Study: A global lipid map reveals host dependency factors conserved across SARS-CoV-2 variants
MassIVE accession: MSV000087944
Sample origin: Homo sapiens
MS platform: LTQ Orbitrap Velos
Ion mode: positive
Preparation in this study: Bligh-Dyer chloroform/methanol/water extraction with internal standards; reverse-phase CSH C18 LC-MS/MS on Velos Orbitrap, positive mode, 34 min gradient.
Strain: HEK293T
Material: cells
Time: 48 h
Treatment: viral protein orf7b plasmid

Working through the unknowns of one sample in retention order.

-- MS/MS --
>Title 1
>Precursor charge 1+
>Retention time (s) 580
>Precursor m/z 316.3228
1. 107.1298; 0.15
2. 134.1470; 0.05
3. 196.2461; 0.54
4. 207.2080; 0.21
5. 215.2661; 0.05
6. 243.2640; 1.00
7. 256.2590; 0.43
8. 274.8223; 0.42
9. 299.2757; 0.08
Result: Tentative composition C19H42NO2+. Some main peaks are unassigned, so the spectrum may be mixed.

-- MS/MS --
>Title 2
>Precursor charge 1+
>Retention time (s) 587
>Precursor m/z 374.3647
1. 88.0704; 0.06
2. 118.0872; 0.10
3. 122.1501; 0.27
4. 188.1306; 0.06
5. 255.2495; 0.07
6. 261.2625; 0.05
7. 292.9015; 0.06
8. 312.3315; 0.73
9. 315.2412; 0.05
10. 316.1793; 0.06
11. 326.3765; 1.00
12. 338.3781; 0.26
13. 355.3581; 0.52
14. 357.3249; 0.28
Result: Tentative composition C22H48NO3+. Some main peaks are unassigned, so the spectrum may be mixed.

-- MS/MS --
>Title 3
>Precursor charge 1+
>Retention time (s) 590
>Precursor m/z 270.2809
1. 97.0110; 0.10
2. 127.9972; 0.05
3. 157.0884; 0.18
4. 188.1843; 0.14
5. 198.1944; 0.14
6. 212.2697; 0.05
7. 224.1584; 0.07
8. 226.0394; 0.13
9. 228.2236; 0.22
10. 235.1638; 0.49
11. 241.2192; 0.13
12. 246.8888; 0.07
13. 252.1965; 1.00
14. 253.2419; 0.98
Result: Tentative composition C17H36NO+. This scan alone may not settle the call. Some main peaks are unassigned, so the spectrum may be mixed.

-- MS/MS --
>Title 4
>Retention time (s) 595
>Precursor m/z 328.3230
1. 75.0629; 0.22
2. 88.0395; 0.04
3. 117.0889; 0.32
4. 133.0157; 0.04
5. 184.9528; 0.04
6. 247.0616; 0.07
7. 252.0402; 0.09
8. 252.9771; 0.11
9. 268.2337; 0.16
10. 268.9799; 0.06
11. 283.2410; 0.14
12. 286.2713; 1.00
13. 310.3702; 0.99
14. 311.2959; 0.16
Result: Tentative composition C20H42NO2+. Some main peaks are unassigned, so the spectrum may be mixed.

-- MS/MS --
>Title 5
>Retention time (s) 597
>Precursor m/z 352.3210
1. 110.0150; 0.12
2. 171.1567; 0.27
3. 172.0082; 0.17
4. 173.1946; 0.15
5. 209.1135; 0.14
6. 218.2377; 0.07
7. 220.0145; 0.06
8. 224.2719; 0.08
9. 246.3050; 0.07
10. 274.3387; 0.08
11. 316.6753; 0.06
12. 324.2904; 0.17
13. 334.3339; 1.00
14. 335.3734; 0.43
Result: Tentative composition C20H43NNaO2+. Another ion of the same compound would help confirm this. Some main peaks are unassigned, so the spectrum may be mixed.

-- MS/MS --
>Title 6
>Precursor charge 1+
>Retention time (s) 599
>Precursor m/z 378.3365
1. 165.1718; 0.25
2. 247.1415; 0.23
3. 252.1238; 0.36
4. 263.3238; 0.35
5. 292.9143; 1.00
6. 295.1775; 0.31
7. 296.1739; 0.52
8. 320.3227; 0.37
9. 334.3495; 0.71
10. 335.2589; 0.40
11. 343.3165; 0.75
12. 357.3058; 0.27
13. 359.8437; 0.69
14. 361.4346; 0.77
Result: Composition C22H45NNaO2+; not identified further. Another ion of the same compound would help confirm this. Some main peaks are unassigned, so the spectrum may be mixed.

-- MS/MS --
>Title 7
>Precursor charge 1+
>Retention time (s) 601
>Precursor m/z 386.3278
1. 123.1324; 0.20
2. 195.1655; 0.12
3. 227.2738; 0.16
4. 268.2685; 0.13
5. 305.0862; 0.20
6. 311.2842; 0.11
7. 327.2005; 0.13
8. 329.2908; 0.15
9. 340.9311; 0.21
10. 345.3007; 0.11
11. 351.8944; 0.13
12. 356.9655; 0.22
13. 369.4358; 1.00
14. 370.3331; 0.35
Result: Tentative composition C22H44NO4+. This scan alone may not settle the call. Some main peaks are unassigned, so the spectrum may be mixed.

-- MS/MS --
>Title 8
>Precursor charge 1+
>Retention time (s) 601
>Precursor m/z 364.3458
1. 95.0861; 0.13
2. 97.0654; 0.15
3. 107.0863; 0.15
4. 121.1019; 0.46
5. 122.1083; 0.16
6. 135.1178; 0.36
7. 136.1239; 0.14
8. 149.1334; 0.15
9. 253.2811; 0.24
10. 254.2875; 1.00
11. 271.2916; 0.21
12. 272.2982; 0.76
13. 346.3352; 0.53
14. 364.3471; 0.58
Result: Losses from the precursor: H2O to 346.3352. Low-mass fragments fit 149.1334 C11H17+, 135.1178 C10H15+, 121.1019 C9H13+, 107.0863 C8H11+, 97.0654 C6H9O+, 95.0861 C7H11+.

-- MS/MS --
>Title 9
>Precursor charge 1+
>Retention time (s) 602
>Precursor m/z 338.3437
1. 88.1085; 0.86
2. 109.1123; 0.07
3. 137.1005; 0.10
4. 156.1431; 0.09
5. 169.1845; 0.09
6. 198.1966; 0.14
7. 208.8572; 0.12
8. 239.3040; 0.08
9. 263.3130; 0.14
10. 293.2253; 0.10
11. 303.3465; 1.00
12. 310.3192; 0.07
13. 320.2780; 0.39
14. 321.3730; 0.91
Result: Tentative composition C22H44NO+. This scan alone may not settle the call. Some main peaks are unassigned, so the spectrum may be mixed.

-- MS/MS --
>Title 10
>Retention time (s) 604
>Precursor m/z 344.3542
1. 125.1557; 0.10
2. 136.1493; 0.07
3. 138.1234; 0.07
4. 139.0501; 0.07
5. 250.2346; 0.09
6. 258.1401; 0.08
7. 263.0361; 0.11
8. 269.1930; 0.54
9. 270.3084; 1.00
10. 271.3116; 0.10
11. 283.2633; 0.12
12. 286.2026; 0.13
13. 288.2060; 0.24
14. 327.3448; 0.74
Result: Tentative composition C21H46NO2+. This scan alone may not settle the call. Some main peaks are unassigned, so the spectrum may be mixed.

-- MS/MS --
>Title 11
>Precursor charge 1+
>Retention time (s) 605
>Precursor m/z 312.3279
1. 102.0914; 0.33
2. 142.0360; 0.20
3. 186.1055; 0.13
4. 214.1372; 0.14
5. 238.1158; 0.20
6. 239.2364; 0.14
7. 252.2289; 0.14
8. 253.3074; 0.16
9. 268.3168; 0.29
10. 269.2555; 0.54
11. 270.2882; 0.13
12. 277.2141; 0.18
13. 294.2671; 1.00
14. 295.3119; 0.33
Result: Tentative composition C20H42NO+. This scan alone may not settle the call. Some main peaks are unassigned, so the spectrum may be mixed.

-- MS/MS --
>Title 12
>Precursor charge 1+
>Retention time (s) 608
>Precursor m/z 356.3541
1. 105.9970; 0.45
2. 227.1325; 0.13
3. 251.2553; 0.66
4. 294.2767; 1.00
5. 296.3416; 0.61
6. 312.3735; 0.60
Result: Composition C22H46NO2+; not identified further.

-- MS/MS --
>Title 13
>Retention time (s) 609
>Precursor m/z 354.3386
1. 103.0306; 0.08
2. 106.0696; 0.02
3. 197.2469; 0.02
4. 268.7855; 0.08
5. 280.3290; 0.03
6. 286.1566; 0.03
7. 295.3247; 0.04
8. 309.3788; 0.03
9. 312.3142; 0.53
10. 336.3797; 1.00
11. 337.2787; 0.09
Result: Tentative composition C22H44NO2+. This scan alone may not settle the call. Some main peaks are unassigned, so the spectrum may be mixed.

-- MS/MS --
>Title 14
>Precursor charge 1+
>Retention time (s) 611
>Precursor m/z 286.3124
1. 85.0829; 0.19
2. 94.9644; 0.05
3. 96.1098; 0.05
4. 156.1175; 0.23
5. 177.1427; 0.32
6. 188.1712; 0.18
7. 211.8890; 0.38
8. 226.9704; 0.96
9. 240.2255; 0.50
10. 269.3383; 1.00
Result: Tentative composition C18H40NO+. This scan alone may not settle the call. Some main peaks are unassigned, so the spectrum may be mixed.

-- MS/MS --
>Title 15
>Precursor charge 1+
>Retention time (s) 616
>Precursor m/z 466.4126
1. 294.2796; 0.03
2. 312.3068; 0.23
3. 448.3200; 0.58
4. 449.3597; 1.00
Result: Composition C25H56NO6+; not identified further. This scan alone may not settle the call. Some main peaks are unassigned, so the spectrum may be mixed.

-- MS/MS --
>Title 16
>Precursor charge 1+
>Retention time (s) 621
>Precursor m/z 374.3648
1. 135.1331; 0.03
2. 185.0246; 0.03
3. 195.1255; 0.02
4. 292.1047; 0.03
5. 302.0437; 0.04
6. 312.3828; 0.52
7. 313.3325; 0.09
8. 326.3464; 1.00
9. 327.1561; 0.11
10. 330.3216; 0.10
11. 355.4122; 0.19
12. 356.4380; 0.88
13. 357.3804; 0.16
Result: Tentative composition C22H48NO3+. This scan alone may not settle the call. Some main peaks are unassigned, so the spectrum may be mixed.

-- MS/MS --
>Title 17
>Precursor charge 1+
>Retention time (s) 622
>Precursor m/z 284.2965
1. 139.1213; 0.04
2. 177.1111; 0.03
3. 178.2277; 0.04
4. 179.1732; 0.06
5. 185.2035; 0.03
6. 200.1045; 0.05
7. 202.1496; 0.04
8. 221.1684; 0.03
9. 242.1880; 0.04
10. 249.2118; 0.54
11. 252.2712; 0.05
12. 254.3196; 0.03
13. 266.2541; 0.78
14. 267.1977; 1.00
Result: Tentative composition C18H38NO+. This scan alone may not settle the call. Some main peaks are unassigned, so the spectrum may be mixed.

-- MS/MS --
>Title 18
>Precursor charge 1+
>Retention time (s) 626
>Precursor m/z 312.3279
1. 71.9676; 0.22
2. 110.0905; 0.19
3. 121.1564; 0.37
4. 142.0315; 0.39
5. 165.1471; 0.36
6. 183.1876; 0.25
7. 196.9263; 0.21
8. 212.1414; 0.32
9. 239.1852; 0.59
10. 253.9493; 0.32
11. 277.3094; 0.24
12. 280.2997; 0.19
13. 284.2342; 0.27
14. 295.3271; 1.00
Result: Tentative composition C20H42NO+. This scan alone may not settle the call. Some main peaks are unassigned, so the spectrum may be mixed.

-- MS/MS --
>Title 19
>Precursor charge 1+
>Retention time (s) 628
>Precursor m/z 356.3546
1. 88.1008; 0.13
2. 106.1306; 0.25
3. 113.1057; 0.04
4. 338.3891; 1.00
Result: Tentative composition C22H46NO2+. Some main peaks are unassigned, so the spectrum may be mixed.

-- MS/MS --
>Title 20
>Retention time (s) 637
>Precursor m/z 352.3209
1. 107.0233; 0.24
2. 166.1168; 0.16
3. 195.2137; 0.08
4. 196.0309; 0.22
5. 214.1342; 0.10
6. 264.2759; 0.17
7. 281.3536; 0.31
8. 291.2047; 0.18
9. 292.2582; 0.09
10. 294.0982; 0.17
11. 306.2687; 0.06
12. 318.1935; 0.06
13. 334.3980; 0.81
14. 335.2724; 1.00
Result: Composition C20H43NNaO2+; not identified further. Another ion of the same compound would help confirm this. Some main peaks are unassigned, so the spectrum may be mixed.

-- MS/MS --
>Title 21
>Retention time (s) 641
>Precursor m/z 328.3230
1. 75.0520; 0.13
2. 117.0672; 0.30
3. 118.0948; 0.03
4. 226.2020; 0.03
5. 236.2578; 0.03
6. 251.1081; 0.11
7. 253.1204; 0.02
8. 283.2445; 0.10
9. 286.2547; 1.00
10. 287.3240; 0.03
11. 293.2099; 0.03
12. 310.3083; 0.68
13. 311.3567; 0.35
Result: Tentative composition C20H42NO2+. Some main peaks are unassigned, so the spectrum may be mixed.

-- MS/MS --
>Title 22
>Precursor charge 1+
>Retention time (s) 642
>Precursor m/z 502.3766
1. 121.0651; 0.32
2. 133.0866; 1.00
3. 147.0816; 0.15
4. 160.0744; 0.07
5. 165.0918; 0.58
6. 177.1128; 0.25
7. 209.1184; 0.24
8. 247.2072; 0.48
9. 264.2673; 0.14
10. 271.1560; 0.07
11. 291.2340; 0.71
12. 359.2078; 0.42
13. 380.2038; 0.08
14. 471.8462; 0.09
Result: Tentatively CCCCCCCCCc1ccc(OCCOCCOCCOCCOCCOCCO)cc1 or a related isomer (C27H48O7, [M+NH4]+). Class: Benzene and substituted derivatives. Estimated probability 0.51.
Peaks:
- 359.2078 C18H31O7+
- 271.1560 C14H23O5+
- 247.2072 C17H27O+
- 209.1184 C12H17O3+
- 165.0918 C10H13O2+
- 147.0816 C10H11O+
- 121.0651 C8H9O+
Candidates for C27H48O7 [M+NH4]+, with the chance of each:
- CCCCCCCCCc1ccc(OCCOCCOCCOCCOCCOCCO)cc1 0.37
- CCCCCCC(C)(C)c1ccc(OCCOCCOCCOCCOCCOCCO)cc1 0.29
- CCC(C)CCC(CC)c1ccc(OCCOCCOCCOCCOCCOCCO)cc1 0.04
- other 0.30

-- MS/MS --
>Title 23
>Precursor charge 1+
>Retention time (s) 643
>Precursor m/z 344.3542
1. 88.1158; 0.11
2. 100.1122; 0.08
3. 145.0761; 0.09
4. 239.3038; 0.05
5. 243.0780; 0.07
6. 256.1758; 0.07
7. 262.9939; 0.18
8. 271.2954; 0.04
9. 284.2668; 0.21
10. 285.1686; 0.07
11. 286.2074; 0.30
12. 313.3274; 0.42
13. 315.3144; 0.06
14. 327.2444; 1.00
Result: Tentative composition C21H46NO2+. Some main peaks are unassigned, so the spectrum may be mixed.

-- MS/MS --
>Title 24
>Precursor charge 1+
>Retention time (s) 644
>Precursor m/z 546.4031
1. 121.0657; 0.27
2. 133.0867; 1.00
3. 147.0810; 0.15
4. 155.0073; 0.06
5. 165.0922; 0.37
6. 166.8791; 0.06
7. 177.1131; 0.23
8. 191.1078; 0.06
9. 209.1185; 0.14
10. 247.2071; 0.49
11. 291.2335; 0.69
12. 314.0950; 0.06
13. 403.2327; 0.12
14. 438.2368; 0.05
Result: Tentatively CCCCCCCCCc1ccc(OCCOCCOCCOCCOCCOCCOCCO)cc1 or a related isomer (C29H52O8, [M+NH4]+). Estimated probability 0.51.
Peaks:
- 291.2335 C19H31O2+
- 247.2071 C17H27O+
- 209.1185 C12H17O3+
- 191.1078 C12H15O2+
- 165.0922 C10H13O2+
- 147.0810 C10H11O+
- 121.0657 C8H9O+
Candidates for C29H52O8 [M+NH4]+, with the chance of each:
- CCCCCCCCCc1ccc(OCCOCCOCCOCCOCCOCCOCCO)cc1 0.21
- CCCCCCC(C)(C)c1ccc(OCCOCCOCCOCCOCCOCCOCCO)cc1 0.17
- other 0.62

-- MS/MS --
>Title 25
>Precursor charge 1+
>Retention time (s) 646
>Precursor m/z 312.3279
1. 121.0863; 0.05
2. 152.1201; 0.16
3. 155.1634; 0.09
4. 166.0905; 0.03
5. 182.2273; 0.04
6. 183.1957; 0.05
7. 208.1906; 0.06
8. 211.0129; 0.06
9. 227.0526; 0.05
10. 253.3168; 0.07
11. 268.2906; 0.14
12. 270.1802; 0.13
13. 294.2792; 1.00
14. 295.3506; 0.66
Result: Tentative composition C20H42NO+. This scan alone may not settle the call. Some main peaks are unassigned, so the spectrum may be mixed.

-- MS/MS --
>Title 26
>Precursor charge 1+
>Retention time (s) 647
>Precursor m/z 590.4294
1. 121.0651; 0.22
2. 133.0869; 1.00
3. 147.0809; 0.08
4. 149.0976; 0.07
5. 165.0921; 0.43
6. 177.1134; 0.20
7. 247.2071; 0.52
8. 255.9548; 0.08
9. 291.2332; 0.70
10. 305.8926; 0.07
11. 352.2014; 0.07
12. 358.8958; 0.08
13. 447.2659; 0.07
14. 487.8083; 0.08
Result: Tentatively CCCCCCCCCc1ccc(OCCOCCOCCOCCOCCOCCOCCOCCO)cc1 or a related isomer (C31H56O9, [M+NH4]+). Estimated probability 0.52.
Peaks:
- 291.2332 C19H31O2+
- 247.2071 C17H27O+
- 165.0921 C10H13O2+
- 149.0976 C10H13O+
- 147.0809 C10H11O+
- 121.0651 C8H9O+
Candidates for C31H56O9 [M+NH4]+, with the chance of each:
- CCCCCCCCCc1ccc(OCCOCCOCCOCCOCCOCCOCCOCCO)cc1 0.33
- CCC(C)CCC(CC)c1ccc(OCCOCCOCCOCCOCCOCCOCCOCCO)cc1 0.04
- CCCCCCC(C)(C)c1ccc(OCCOCCOCCOCCOCCOCCOCCOCCO)cc1 0.04
- CCCCC(CCCC)c1ccc(OCCOCCOCCOCCOCCOCCOCCOCCO)cc1 0.03
- other 0.56

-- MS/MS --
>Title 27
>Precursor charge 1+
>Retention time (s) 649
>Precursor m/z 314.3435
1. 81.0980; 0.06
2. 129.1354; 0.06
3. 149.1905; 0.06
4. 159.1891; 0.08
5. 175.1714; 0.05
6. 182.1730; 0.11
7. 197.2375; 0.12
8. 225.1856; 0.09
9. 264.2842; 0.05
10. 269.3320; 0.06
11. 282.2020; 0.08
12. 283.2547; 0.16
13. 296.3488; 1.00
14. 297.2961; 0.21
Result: Tentative composition C20H44NO+. This scan alone may not settle the call. Some main peaks are unassigned, so the spectrum may be mixed.

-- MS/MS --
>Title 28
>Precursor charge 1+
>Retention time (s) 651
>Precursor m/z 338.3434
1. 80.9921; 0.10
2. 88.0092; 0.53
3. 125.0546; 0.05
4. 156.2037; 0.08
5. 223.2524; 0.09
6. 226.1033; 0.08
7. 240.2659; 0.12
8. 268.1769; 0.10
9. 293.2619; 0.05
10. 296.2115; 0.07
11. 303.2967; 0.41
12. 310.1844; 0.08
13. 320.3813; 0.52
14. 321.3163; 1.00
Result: Tentative composition C22H44NO+. Some main peaks are unassigned, so the spectrum may be mixed.

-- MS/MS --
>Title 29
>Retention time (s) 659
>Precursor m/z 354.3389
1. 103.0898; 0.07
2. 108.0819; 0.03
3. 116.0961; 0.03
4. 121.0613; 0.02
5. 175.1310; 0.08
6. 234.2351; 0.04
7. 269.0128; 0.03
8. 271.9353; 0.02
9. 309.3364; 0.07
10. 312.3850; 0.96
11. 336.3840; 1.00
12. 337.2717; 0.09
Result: Composition C22H44NO2+; not identified further. This scan alone may not settle the call. Some main peaks are unassigned, so the spectrum may be mixed.
